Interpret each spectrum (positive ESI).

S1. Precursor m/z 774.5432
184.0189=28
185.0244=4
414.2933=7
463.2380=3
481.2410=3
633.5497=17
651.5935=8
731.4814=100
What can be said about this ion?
Ion formula probably C43H78NNaO7P+. A better scan would help confirm this. RT = 22.1 min

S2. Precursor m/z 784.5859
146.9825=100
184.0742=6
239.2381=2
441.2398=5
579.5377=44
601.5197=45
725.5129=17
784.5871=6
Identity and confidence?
Ion formula probably C42H84NNaO8P+. (p = 0.63). RT = 22.1 min.
Annotated peaks: 146.9825 = C2H5NaO4P+; 441.2398 = C21H39NaO6P+; 579.5377 = C37H71O4+; 725.5129 = C39H75NaO8P+ loss of C3H9N; 784.5871 = precursor

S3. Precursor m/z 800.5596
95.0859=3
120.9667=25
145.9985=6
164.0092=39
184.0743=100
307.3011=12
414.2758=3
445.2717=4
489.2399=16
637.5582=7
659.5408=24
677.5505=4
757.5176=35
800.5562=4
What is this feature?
Ion formula probably C45H80NNaO7P+. (p = 0.74). RT = 22.1 min.
Annotated peaks: 145.9985 = C2H6NNaO3P+; 164.0092 = C2H8NNaO4P+; 307.3011 = C21H39O+; 489.2399 = C25H39NaO6P+; 637.5582 = C43H73O3+ loss of C2H7NNaO4P; 757.5176 = C43H75NaO7P+ loss of C2H5N; 800.5562 = precursor

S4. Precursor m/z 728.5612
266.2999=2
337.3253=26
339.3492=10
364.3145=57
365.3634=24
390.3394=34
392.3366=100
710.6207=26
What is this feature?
Ion formula probably C41H79NO7P+. A better scan would help confirm this. RT = 22.2 min

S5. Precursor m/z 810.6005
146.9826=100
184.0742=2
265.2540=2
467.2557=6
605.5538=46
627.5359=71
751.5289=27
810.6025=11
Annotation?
Ion formula probably C44H86NNaO8P+. A better scan would help confirm this. (p = 0.89). RT = 22.3 min.
Annotated peaks: 146.9826 = C2H5NaO4P+; 467.2557 = C23H41NaO6P+; 605.5538 = C39H73O4+; 751.5289 = C41H77NaO8P+ loss of C3H9N; 810.6025 = precursor

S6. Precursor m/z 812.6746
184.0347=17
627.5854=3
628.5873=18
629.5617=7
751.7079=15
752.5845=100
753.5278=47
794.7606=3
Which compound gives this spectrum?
Ion formula probably C47H92N2O6P+. What was isolated is the M+1 isotope of that ion. RT = 22.4 min

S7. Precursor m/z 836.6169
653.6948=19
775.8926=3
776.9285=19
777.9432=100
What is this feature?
Ion formula probably C46H88NNaO8P+. A better scan would help confirm this. Some main peaks are unassigned, so the spectrum may be mixed. RT = 22.4 min

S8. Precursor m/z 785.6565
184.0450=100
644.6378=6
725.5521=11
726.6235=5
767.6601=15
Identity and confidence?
Probably SM 40:2;O2, C45H89N2O6P, as [M+H]+. (p = 0.71). RT = 22.4 min.
Annotated peaks: 644.6378 = C43H82NO2+ loss of C2H8NO4P

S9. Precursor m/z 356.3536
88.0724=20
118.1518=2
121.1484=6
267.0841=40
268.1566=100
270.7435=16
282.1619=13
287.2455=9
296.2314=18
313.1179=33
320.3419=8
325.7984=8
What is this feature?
Composition C22H46NO2+; not identified further. Some main peaks are unassigned, so the spectrum may be mixed. RT = 22.4 min

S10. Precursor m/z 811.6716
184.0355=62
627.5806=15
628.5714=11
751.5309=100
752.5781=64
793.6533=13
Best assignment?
Ion formula probably C47H92N2O6P+. A better scan would help confirm this. RT = 22.4 min

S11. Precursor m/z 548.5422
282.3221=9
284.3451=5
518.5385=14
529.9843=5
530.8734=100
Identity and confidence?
Composition C36H70NO2+; not identified further. A better scan would help confirm this. Some main peaks are unassigned, so the spectrum may be mixed. RT = 22.5 min

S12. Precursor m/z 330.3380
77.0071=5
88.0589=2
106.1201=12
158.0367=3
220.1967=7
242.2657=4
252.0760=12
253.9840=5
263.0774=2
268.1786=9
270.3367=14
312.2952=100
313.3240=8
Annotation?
Ion formula probably C20H44NO2+. Some main peaks are unassigned, so the spectrum may be mixed. RT = 22.7 min

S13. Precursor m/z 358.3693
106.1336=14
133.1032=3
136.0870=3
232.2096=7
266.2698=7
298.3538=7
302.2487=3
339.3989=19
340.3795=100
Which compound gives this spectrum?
Ion formula probably C22H48NO2+. RT = 22.7 min

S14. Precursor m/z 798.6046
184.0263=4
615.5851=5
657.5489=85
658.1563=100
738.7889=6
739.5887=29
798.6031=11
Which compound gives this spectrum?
Composition C45H85NO8P+; not identified further. A better scan would help confirm this. (p = 0.94). RT = 22.7 min.
Annotated peaks: 615.5851 = C38H80O3P+ loss of C7H5NO5; 657.5489 = C42H73O5+ loss of C3H12NO3P; 739.5887 = C43H82NO6P+•; 798.6031 = precursor

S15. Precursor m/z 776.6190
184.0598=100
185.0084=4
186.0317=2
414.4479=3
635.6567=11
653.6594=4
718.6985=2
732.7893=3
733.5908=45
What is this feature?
Ion formula probably C43H87NO8P+. A better scan would help confirm this. RT = 22.8 min

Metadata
Sample origin: Homo sapiens
Instrument: LTQ Orbitrap Velos
Strain: HEK293T
Material: cells
Time: 48 h
Data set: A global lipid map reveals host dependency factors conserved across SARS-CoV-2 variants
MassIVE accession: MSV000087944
